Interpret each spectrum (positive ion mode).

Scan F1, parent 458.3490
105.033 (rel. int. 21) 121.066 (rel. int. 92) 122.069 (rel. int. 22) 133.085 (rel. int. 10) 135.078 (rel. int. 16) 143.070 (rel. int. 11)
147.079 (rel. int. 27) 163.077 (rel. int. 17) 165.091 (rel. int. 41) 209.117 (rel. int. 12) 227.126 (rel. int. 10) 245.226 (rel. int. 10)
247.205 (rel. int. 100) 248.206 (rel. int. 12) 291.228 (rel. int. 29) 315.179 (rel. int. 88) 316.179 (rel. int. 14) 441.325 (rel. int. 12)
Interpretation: Ion formula probably C25H48NO6+. RT 11.6 min.
Fragment ions: 441.325 = C25H45O6+ loss of NH3; 315.179 = C16H27O6+ loss of C9H21N; 247.205 = C17H27O+; 245.226 = C18H29+; 227.126 = C12H19O4+; 209.117 = C12H17O3+; 165.091 = C10H13O2+; 163.077 = C10H11O2+; 143.070 = C7H11O3+; 121.066 = C8H9O+; 105.033 = C7H5O+
Ranked candidates for C25H44O6 [M+NH4]+: CCCCCCCCCc1ccc(OCCOCCOCCOCCOCCO)cc1: 0.27; something else: 0.73

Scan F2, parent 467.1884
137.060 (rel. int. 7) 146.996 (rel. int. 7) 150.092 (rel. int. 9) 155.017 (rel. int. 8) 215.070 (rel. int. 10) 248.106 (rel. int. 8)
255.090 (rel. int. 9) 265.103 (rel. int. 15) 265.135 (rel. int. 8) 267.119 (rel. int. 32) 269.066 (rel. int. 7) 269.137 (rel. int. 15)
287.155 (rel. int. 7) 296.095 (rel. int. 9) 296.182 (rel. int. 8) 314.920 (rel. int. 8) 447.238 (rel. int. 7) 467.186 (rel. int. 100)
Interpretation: Ion formula C21H32NaO10+; adduct and structure open. This ion alone may not settle the call. RT 8.4 min.

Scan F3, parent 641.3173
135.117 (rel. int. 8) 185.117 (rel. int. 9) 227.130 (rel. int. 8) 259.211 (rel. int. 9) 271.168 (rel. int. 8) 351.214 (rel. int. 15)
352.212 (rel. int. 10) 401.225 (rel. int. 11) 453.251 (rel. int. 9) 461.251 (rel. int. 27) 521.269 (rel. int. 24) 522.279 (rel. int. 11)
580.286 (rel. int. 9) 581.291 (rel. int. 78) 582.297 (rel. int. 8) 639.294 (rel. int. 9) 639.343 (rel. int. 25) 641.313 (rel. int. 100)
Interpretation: Precursor loses C2H4O2 to 581.291, C6H12O6 to 461.251. No formula scored well. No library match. RT 10.3 min.

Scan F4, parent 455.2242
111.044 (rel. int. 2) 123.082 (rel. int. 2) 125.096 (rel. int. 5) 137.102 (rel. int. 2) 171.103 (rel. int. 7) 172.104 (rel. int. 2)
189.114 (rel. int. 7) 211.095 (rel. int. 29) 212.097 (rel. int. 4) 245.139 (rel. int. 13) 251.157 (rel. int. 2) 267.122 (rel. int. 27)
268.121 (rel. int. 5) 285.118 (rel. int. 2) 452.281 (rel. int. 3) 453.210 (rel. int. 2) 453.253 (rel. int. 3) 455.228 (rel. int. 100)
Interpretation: Ion formula probably C21H36NaO9+. RT 9.8 min.
Fragment ions: 455.228 = C21H36NaO9+ (precursor); 285.118 = C10H21O9+ loss of C11H15Na; 245.139 = C12H21O5+; 189.114 = C9H17O4+; 171.103 = C9H15O3+; 125.096 = C8H13O+; 123.082 = C8H11O+; 111.044 = C6H7O2+

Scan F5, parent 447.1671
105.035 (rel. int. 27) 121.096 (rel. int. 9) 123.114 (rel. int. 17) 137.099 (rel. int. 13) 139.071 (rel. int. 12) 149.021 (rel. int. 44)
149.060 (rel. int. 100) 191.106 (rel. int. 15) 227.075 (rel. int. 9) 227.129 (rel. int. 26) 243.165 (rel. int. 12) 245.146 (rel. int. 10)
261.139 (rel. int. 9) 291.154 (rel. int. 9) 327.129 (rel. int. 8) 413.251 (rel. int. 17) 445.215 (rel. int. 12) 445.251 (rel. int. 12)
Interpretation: Ion formula C23H27O9+; adduct and structure open. This ion alone may not settle the call. Some main peaks are unassigned, so the spectrum may be mixed. RT 10.1 min.

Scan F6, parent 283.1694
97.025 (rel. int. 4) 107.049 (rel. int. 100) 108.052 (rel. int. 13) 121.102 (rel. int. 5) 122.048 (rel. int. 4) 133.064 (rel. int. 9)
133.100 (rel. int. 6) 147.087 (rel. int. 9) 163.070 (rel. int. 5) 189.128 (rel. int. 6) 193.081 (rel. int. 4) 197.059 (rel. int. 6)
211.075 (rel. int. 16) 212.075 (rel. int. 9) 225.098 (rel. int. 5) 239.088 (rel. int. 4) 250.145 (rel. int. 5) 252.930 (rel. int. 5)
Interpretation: Ion C19H23O2+, likely [M+H]+ of C19H22O2; structure open. RT 9.1 min.
Fragment ions: 211.075 = C14H11O2+ loss of C5H12; 197.059 = C13H9O2+ loss of C6H14; 189.128 = C13H17O+ loss of C6H6O; 133.100 = C10H13+ loss of C9H10O2; 133.064 = C9H9O+ loss of C10H14O; 121.102 = C9H13+ loss of C10H10O2; 107.049 = C7H7O+ loss of C12H16O

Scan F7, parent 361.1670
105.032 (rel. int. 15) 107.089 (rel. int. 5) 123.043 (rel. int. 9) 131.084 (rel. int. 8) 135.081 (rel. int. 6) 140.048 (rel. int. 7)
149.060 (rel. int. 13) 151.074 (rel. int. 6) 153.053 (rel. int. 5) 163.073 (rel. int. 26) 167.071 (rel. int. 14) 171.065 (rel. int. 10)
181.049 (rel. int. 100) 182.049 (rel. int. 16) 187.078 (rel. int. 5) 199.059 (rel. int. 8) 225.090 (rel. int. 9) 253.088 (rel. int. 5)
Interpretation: Ion formula probably C20H25O6+. RT 8.6 min.
Fragment ions: 225.090 = C15H13O2+ loss of C5H12O4; 199.059 = C9H11O5+ loss of C11H14O; 181.049 = C9H9O4+ loss of C11H16O2; 171.065 = C8H11O4+ loss of C12H14O2; 167.071 = C9H11O3+ loss of C11H14O3; 153.053 = C8H9O3+; 151.074 = C9H11O2+; 149.060 = C9H9O2+; 135.081 = C9H11O+; 131.084 = C10H11+; 123.043 = C7H7O2+; 105.032 = C7H5O+

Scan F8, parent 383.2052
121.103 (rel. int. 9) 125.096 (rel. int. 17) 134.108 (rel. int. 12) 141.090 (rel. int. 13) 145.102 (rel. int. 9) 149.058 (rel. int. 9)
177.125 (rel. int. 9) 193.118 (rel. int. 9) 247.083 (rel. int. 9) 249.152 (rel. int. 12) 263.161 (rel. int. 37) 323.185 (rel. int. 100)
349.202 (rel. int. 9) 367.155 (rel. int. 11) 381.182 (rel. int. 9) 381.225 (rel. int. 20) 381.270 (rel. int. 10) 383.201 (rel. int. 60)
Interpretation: Precursor loses C2H4O2 to 323.185. Small ions: 121.103 C9H13+. Candidate ion formulas, none certain: C18H32NaO7+ (score 0.12, explains 69%). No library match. RT 10.0 min.

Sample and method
Study organism: Colostethus panamansis
Acquired on: maXis
Study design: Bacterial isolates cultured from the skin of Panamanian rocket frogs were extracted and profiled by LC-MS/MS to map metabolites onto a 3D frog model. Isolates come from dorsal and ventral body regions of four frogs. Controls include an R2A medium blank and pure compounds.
Extract: ethyl acetate
Setting: dorsal skin
Medium: R2A broth
Title: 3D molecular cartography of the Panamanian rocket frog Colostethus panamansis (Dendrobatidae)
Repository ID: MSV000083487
